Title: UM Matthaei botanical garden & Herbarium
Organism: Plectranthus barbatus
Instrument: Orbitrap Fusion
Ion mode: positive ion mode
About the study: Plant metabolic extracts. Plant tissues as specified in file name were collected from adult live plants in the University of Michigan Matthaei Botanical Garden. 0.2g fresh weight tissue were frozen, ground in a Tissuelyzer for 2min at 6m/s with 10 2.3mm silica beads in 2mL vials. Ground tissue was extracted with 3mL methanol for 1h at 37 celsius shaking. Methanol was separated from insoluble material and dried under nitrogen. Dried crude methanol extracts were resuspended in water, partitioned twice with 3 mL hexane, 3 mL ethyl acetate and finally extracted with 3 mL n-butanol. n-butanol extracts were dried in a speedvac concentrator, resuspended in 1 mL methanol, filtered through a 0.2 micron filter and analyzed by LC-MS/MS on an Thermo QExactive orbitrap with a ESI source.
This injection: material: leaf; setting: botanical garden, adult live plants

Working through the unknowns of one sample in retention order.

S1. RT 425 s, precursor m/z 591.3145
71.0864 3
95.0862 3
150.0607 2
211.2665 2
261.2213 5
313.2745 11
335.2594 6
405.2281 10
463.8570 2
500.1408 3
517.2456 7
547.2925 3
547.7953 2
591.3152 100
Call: Likely formula C30H48O10 ([M+Na]+, ion C30H48NaO10+). Another ion of the same compound would help confirm this.
Annotated peaks: 591.3152 = C30H48NaO10+ precursor; 405.2281 = C23H33O6+; 335.2594 = C21H35O3+; 313.2745 = C19H37O3+; 261.2213 = C18H29O+; 95.0862 = C7H11+; 71.0864 = C5H11+

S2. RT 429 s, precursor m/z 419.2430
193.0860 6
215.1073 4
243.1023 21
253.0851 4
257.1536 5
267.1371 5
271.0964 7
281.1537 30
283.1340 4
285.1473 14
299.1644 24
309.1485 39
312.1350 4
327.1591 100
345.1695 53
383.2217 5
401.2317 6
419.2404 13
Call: Likely formula C24H34O6 ([M+H]+, ion C24H35O6+). Some main peaks are unassigned, so the spectrum may be mixed.

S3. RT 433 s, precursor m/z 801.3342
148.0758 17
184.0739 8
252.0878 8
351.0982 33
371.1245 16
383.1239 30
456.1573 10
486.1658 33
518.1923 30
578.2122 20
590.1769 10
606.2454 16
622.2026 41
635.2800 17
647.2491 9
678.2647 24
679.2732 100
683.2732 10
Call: Formula: undetermined. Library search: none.

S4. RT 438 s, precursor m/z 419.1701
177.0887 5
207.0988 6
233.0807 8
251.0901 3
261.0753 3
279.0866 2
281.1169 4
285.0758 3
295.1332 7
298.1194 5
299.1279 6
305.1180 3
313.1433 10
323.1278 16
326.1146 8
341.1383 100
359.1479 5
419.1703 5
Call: Likely formula C22H26O8 ([M+H]+, ion C22H27O8+).
Annotated peaks: 419.1703 = C22H27O8+ precursor; 359.1479 = C20H23O6+ (C2H4O2 lost); 341.1383 = C20H21O5+ (C2H6O3 lost); 323.1278 = C20H19O4+ (C2H8O4 lost); 313.1433 = C19H21O4+; 299.1279 = C18H19O4+; 295.1332 = C19H19O3+; 233.0807 = C13H13O4+
